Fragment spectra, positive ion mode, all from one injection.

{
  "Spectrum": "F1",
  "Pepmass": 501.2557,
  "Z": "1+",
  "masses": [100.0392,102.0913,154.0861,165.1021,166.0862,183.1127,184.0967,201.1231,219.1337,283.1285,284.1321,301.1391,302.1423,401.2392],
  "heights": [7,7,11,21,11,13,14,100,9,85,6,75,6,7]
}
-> Ion C22H37N4O9+, likely [M+H]+ of C22H36N4O9; structure open. RT = 206 s.
Peaks: m/z 401.2392 C18H33N4O6+ | m/z 301.1391 C13H21N2O6+ | m/z 283.1285 C13H19N2O5+ | m/z 219.1337 C9H19N2O4+ | m/z 184.0967 C9H14NO3+ | m/z 183.1127 C9H15N2O2+ | m/z 166.0862 C9H12NO2+ | m/z 165.1021 C9H13N2O+ | m/z 154.0861 C8H12NO2+ | m/z 102.0913 C5H12NO+ | m/z 100.0392 C4H6NO2+
Chance of each structure for C22H36N4O9 [M+H]+: O=C1CCC(=O)OC(=O)CCC(=O)N(O)CCCCCNC(=O)CCC(=O)N(O)CCCCCN1 (in silico): 16% | none of these: 84%

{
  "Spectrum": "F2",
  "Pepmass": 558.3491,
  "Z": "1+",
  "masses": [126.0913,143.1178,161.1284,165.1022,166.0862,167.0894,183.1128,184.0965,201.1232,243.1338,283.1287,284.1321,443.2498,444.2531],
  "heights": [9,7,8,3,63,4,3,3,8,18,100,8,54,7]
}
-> Ion C26H48N5O8+, likely [M+H]+ of C26H47N5O8; structure open. This scan alone may not settle the call. RT = 207 s.
Peaks: m/z 443.2498 C20H35N4O7+ | m/z 283.1287 C13H19N2O5+ | m/z 243.1338 C11H19N2O4+ | m/z 166.0862 C9H12NO2+ | m/z 161.1284 C7H17N2O2+ | m/z 143.1178 C7H15N2O+ | m/z 126.0913 C7H12NO+

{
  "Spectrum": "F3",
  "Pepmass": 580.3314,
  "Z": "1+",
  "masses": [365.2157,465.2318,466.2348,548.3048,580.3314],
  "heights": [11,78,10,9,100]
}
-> Ion C26H47N5NaO8+, likely [M+Na]+ of C26H47N5O8; structure open. Another ion of the same compound would help confirm this. RT = 207 s.
Peaks: m/z 580.3314 C26H47N5NaO8+ (precursor) | m/z 548.3048 C25H43N5NaO7+ (loss of CH4O) | m/z 465.2318 C20H34N4NaO7+

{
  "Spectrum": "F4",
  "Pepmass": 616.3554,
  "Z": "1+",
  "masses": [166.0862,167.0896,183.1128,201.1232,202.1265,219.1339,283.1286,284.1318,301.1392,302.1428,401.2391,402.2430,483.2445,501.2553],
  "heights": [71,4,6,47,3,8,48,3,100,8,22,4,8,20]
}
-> Ion C28H50N5O10+, likely [M+H]+ of C28H49N5O10; structure open. RT = 208 s.
Peaks: m/z 501.2553 C22H37N4O9+ | m/z 483.2445 C22H35N4O8+ | m/z 401.2391 C18H33N4O6+ | m/z 301.1392 C13H21N2O6+ | m/z 283.1286 C13H19N2O5+ | m/z 219.1339 C9H19N2O4+ | m/z 183.1128 C9H15N2O2+ | m/z 166.0862 C9H12NO2+

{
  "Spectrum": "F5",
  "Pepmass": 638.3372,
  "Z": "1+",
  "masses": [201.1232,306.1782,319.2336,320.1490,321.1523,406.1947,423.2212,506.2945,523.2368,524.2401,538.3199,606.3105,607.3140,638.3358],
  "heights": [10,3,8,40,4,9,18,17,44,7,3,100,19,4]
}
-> Ion C28H49N5NaO10+, likely [M+Na]+ of C28H49N5O10; structure open. Another ion of the same compound would help confirm this. RT = 209 s.
Peaks: m/z 638.3358 C28H49N5NaO10+ (precursor) | m/z 606.3105 C27H45N5NaO9+ (loss of CH4O) | m/z 523.2368 C22H36N4NaO9+ | m/z 506.2945 C23H41N5NaO6+ | m/z 406.1947 C18H29N3NaO6+ | m/z 320.1490 C17H22NO5+ | m/z 319.2336 C14H31N4O4+

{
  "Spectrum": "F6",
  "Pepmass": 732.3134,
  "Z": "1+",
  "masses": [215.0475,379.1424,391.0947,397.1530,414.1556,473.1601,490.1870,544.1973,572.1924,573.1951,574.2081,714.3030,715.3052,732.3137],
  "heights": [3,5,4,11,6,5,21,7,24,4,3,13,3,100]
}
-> Neutral losses: H2O to 714.3030. No confident formula. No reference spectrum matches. RT = 212 s

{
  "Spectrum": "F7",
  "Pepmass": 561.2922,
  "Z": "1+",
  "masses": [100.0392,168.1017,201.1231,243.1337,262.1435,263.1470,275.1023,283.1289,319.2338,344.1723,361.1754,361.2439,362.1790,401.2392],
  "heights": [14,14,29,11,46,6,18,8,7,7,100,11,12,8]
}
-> Low-mass fragments fit 168.1017 C9H14NO2+, 100.0392 C4H6NO2+. No confident formula. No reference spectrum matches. RT = 218 s

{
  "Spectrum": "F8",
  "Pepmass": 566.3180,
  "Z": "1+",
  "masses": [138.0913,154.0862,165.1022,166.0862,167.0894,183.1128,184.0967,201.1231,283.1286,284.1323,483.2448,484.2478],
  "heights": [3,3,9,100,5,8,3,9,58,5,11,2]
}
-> Ion C27H44N5O8+, likely [M+NH4]+ of C27H40N4O8; structure open. This scan alone may not settle the call. RT = 222 s.
Peaks: m/z 483.2448 C22H35N4O8+ (loss of C5H9N) | m/z 283.1286 C13H19N2O5+ | m/z 183.1128 C9H15N2O2+ | m/z 166.0862 C9H12NO2+ | m/z 165.1022 C9H13N2O+

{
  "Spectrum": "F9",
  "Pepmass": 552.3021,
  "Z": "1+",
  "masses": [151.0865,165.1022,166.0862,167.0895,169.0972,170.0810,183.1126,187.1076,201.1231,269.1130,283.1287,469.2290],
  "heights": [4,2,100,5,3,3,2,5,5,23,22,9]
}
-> Ion formula probably C26H42N5O8+. Another ion of the same compound would help confirm this. RT = 223 s.
Peaks: m/z 469.2290 C21H33N4O8+ (loss of C5H9N) | m/z 283.1287 C13H19N2O5+ | m/z 269.1130 C12H17N2O5+ | m/z 187.1076 C8H15N2O3+ | m/z 166.0862 C9H12NO2+

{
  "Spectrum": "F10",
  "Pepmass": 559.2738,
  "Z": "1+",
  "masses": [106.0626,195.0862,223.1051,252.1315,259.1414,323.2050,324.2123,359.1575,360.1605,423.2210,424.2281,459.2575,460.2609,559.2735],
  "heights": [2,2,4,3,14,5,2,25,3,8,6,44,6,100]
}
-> [M+Na]+ of C26H40N4O8; probably O=C(O)CCC(=O)NCCCCCN(O)C(=O)CCC(=O)NCCCCCN(O)C(=O)Cc1ccccc1 or a near isomer. Another ion of the same compound would help confirm this. RT = 223 s.
Peaks: m/z 559.2735 C26H40N4NaO8+ (precursor) | m/z 459.2575 C22H36N4NaO5+ | m/z 424.2281 C18H33N4NaO6+• | m/z 423.2210 C18H32N4NaO6+ | m/z 359.1575 C17H24N2NaO5+ | m/z 324.2123 C13H30N3O6+ | m/z 323.2050 C14H28N4NaO3+ | m/z 259.1414 C13H20N2NaO2+ | m/z 252.1315 C10H19N3NaO3+ | m/z 223.1051 C9H16N2NaO3+ | m/z 195.0862 C7H15O6+ | m/z 106.0626 C5H9NNa+

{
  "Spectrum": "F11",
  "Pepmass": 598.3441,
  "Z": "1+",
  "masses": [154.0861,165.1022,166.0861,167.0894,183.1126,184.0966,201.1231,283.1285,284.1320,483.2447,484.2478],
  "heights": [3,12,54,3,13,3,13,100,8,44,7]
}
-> Candidate ion formulas, none certain: C28H48N5O9+ (95% of fragment height). Top candidate: [M+H]+ of C28H47N5O9. If C28H48N5O9+: assigned ions: 483.2447 C22H35N4O8+, 283.1285 C13H19N2O5+, 183.1126 C9H15N2O2+, 166.0861 C9H12NO2+, 165.1022 C9H13N2O+. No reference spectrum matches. RT = 229 s

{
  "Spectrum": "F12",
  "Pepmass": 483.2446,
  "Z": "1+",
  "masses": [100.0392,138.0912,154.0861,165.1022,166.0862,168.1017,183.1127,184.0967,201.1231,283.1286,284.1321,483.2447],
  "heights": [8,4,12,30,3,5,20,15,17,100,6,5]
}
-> Ion formula probably C22H35N4O8+. RT = 232 s.
Peaks: m/z 483.2447 C22H35N4O8+ (precursor) | m/z 283.1286 C13H19N2O5+ | m/z 184.0967 C9H14NO3+ | m/z 183.1127 C9H15N2O2+ | m/z 168.1017 C9H14NO2+ | m/z 165.1022 C9H13N2O+ | m/z 154.0861 C8H12NO2+ | m/z 100.0392 C4H6NO2+

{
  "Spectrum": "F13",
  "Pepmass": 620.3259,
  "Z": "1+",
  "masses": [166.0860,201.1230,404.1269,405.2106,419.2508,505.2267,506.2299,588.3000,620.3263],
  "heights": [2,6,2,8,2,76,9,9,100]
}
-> Ion formula probably C33H43N6O6+. The selected precursor is its M+1 isotope peak. RT = 234 s

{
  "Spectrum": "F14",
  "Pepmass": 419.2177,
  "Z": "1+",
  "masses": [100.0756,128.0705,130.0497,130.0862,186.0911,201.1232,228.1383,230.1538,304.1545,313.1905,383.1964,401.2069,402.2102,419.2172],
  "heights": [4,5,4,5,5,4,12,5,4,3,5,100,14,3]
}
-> Neutral losses: H2O to 401.2069. Candidate ion formulas, none certain: C22H31N2O6+ (86% of fragment height). Top candidate: [M+H]+ of C22H30N2O6. If C22H31N2O6+: fragments: 401.2069 C22H29N2O5+, 383.1964 C22H27N2O4+, 304.1545 C17H22NO4+, 230.1538 C15H20NO+, 228.1383 C15H18NO+, 186.0911 C12H12NO+, 130.0862 C6H12NO2+, 130.0497 C5H8NO3+, 128.0705 C6H10NO2+. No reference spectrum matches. RT = 235 s

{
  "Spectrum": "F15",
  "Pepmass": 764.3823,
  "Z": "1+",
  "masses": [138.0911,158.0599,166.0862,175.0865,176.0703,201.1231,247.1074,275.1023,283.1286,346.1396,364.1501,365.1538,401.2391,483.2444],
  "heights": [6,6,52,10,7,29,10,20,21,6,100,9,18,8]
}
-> Low-mass fragments fit 166.0862 C9H12NO2+, 138.0911 C8H12NO+. No confident formula. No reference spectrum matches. RT = 242 s

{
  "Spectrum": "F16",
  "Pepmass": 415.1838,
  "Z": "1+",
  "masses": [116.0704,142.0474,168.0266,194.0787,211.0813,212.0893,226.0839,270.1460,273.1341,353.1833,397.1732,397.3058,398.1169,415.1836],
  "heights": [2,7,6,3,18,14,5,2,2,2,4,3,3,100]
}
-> Ion C20H28N2NaO6+, likely [M+Na]+ of C20H28N2O6; structure open. Another ion of the same compound would help confirm this. RT = 242 s.
Peaks: m/z 415.1836 C20H28N2NaO6+ (precursor) | m/z 397.1732 C20H26N2NaO5+ (loss of H2O) | m/z 353.1833 C19H26N2NaO3+ (loss of CH2O3) | m/z 270.1460 C15H21NNaO2+ | m/z 226.0839 C12H13NNaO2+ | m/z 212.0893 C8H15NNaO4+ | m/z 194.0787 C8H13NNaO3+ | m/z 168.0266 C5H7NNaO4+ | m/z 142.0474 C4H9NNaO3+ | m/z 116.0704 C5H10NO2+

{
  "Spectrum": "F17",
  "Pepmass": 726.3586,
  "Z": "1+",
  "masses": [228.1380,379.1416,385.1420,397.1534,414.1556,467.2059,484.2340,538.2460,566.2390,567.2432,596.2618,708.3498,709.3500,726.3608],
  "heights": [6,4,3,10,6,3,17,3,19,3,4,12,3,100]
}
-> No confident formula. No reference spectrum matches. RT = 249 s

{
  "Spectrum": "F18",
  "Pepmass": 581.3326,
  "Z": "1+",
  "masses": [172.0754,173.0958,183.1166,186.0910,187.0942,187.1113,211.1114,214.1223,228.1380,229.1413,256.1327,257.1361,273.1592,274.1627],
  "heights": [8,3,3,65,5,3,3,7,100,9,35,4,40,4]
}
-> Ion formula probably C32H45N4O6+. RT = 249 s.
Peaks: m/z 273.1592 C16H21N2O2+ | m/z 256.1327 C16H18NO2+ | m/z 228.1380 C15H18NO+ | m/z 214.1223 C14H16NO+ | m/z 186.0910 C12H12NO+ | m/z 172.0754 C11H10NO+

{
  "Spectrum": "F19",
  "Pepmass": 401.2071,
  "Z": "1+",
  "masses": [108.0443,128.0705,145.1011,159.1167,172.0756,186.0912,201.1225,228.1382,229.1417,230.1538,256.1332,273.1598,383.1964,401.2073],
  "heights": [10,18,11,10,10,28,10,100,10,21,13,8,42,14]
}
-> Ion C22H29N2O5+, likely [M+H]+ of C22H28N2O5; structure open. RT = 250 s.
Peaks: m/z 401.2073 C22H29N2O5+ (precursor) | m/z 383.1964 C22H27N2O4+ (loss of H2O) | m/z 273.1598 C16H21N2O2+ | m/z 256.1332 C16H18NO2+ | m/z 230.1538 C15H20NO+ | m/z 228.1382 C15H18NO+ | m/z 186.0912 C12H12NO+ | m/z 172.0756 C11H10NO+ | m/z 159.1167 C12H15+ | m/z 145.1011 C11H13+ | m/z 128.0705 C6H10NO2+ | m/z 108.0443 C6H6NO+

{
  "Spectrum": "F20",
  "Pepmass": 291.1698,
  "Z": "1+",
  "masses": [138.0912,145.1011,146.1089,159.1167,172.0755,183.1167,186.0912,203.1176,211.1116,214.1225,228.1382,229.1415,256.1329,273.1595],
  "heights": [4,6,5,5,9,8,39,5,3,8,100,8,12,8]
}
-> [M+H]+ of C16H22N2O3; probably Phthoxazolin, CC(=CC=CC=CCc1cnco1)C(O)C(C)(C)C(N)=O or a near isomer. RT = 254 s.
Peaks: m/z 273.1595 C16H21N2O2+ (loss of H2O) | m/z 256.1329 C16H18NO2+ (loss of H2O + NH3) | m/z 228.1382 C15H18NO+ (loss of CH5NO2) | m/z 214.1225 C14H16NO+ (loss of C2H7NO2) | m/z 203.1176 C12H15N2O+ (loss of C4H8O2) | m/z 186.0912 C12H12NO+ | m/z 183.1167 C14H15+ | m/z 172.0755 C11H10NO+ | m/z 159.1167 C12H15+ | m/z 145.1011 C11H13+
Chance of each structure for C16H22N2O3 [M+H]+: Phthoxazolin, CC(=CC=CC=CCc1cnco1)C(O)C(C)(C)C(N)=O: 27% | CC(C=CC=CC(O)Cc1cnco1)=CC(C)(C)C(N)=O: 8% | none of these: 65%

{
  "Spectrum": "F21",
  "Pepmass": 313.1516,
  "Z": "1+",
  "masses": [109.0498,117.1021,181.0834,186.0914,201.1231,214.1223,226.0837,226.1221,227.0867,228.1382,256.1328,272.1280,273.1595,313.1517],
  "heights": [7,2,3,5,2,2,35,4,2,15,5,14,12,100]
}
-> Tentatively Phthoxazolin, CC(=CC=CC=CCc1cnco1)C(O)C(C)(C)C(N)=O or a related isomer (C16H22N2O3, [M+Na]+). RT = 263 s.
Peaks: m/z 313.1517 C16H22N2NaO3+ (precursor) | m/z 273.1595 C16H21N2O2+ (loss of HNaO) | m/z 272.1280 C16H18NO3+ (loss of H4NNa) | m/z 256.1328 C16H18NO2+ (loss of H4NNaO) | m/z 228.1382 C15H18NO+ (loss of CH4NNaO2) | m/z 226.1221 C15H16NO+ (loss of CH6NNaO2) | m/z 226.0837 C12H13NNaO2+ (loss of C4H9NO) | m/z 214.1223 C14H16NO+ (loss of C2H6NNaO2) | m/z 186.0914 C12H12NO+ | m/z 181.0834 C8H14NaO3+ | m/z 117.1021 C5H13N2O+
Chance of each structure for C16H22N2O3 [M+Na]+: Phthoxazolin, CC(=CC=CC=CCc1cnco1)C(O)C(C)(C)C(N)=O: 42% | none of these: 58%

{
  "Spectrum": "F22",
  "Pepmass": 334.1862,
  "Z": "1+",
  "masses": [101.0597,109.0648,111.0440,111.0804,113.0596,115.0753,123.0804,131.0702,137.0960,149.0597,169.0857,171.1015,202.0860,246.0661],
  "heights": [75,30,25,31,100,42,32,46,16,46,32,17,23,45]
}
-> Ion formula probably C15H28NO7+. RT = 269 s.
Peaks: m/z 202.0860 C12H12NO2+ | m/z 171.1015 C9H15O3+ | m/z 169.0857 C9H13O3+ | m/z 149.0597 C9H9O2+ | m/z 137.0960 C9H13O+ | m/z 131.0702 C6H11O3+ | m/z 123.0804 C8H11O+ | m/z 115.0753 C6H11O2+ | m/z 113.0596 C6H9O2+ | m/z 111.0804 C7H11O+ | m/z 111.0440 C6H7O2+ | m/z 109.0648 C7H9O+ | m/z 101.0597 C5H9O2+

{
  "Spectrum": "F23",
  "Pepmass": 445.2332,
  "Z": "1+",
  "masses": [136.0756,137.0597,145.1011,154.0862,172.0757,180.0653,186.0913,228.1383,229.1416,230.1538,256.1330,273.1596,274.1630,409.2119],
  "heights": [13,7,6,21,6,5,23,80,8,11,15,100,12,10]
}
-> Ion formula probably C24H33N2O6+. Another ion of the same compound would help confirm this. RT = 282 s.
Peaks: m/z 409.2119 C24H29N2O4+ (loss of 2 H2O) | m/z 273.1596 C16H21N2O2+ | m/z 256.1330 C16H18NO2+ | m/z 230.1538 C15H20NO+ | m/z 228.1383 C15H18NO+ | m/z 186.0913 C12H12NO+ | m/z 180.0653 C9H10NO3+ | m/z 172.0757 C11H10NO+ | m/z 154.0862 C8H12NO2+ | m/z 145.1011 C11H13+ | m/z 137.0597 C8H9O2+ | m/z 136.0756 C8H10NO+

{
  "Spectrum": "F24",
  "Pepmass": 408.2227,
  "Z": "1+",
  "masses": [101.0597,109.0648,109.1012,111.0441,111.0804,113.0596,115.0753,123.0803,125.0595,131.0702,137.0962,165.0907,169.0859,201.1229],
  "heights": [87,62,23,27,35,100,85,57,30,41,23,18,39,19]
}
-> Ion C18H34NO9+, likely [M+NH4]+ of C18H30O9; structure open. RT = 286 s.
Peaks: m/z 169.0859 C9H13O3+ | m/z 165.0907 C10H13O2+ | m/z 137.0962 C9H13O+ | m/z 131.0702 C6H11O3+ | m/z 125.0595 C7H9O2+ | m/z 123.0803 C8H11O+ | m/z 115.0753 C6H11O2+ | m/z 113.0596 C6H9O2+ | m/z 111.0804 C7H11O+ | m/z 111.0441 C6H7O2+ | m/z 109.1012 C8H13+ | m/z 109.0648 C7H9O+ | m/z 101.0597 C5H9O2+

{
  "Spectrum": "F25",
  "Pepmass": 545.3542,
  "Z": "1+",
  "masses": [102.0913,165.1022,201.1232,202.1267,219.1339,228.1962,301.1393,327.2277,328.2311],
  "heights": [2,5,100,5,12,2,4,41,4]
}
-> Tentatively CC(C)CCCCC(=O)N(O)CCCCCNC(=O)CCC(=O)N(O)CCCCCNC(=O)CCC(=O)O or a related isomer (C26H48N4O8, [M+H]+). Likely class: Fatty Acyls. RT = 291 s.
Peaks: m/z 327.2277 C17H31N2O4+ | m/z 219.1339 C9H19N2O4+ | m/z 165.1022 C9H13N2O+
Chance of each structure for C26H48N4O8 [M+H]+: CC(C)CCCCC(=O)N(O)CCCCCNC(=O)CCC(=O)N(O)CCCCCNC(=O)CCC(=O)O: 11% | none of these: 89%

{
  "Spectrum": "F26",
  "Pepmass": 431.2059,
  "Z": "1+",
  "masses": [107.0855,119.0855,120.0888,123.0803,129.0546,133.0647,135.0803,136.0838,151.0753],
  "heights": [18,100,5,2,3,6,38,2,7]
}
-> Ion formula probably C24H31O7+. RT = 292 s.
Peaks: m/z 151.0753 C9H11O2+ | m/z 135.0803 C9H11O+ | m/z 133.0647 C9H9O+ | m/z 119.0855 C9H11+ | m/z 107.0855 C8H11+

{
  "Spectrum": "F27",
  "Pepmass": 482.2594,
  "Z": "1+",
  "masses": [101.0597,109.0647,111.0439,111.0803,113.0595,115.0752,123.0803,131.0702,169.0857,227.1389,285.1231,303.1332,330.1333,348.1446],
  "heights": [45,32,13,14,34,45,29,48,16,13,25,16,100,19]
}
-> Low-mass fragments fit 169.0857 C9H13O3+, 131.0702 C6H11O3+, 123.0803 C8H11O+, 115.0752 C6H11O2+, 113.0595 C6H9O2+, 111.0803 C7H11O+, 111.0439 C6H7O2+, 109.0647 C7H9O+, 101.0597 C5H9O2+. No confident formula. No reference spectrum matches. RT = 296 s

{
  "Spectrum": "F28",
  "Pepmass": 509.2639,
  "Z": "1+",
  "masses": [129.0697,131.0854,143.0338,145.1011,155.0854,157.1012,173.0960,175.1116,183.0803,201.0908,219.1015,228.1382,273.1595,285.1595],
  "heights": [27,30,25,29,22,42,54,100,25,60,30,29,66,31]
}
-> Ion formula probably C29H37N2O6+. RT = 298 s.
Peaks: m/z 285.1595 C17H21N2O2+ | m/z 273.1595 C16H21N2O2+ | m/z 228.1382 C15H18NO+ | m/z 219.1015 C13H15O3+ | m/z 201.0908 C13H13O2+ | m/z 183.0803 C13H11O+ | m/z 175.1116 C12H15O+ | m/z 173.0960 C12H13O+ | m/z 157.1012 C12H13+ | m/z 155.0854 C12H11+ | m/z 145.1011 C11H13+ | m/z 143.0338 C6H7O4+ | m/z 131.0854 C10H11+ | m/z 129.0697 C10H9+

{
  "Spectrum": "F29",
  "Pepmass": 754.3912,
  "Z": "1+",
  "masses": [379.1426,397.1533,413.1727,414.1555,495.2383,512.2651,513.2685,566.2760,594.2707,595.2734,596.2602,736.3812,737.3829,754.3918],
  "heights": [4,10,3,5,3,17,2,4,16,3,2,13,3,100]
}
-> Neutral losses: H2O to 736.3812. No confident formula. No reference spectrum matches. RT = 299 s

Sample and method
Organism: Streptomyces sp.
Instrument: Q Exactive
Preparation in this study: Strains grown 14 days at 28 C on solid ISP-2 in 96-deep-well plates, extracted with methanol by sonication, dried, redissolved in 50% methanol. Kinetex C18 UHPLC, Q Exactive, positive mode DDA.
Run details: medium: ISP-2 agar; material: culture extract; extract: methanol; method: C18 reversed phase, positive mode DDA, Q Exactive; time: 14 days
Dataset: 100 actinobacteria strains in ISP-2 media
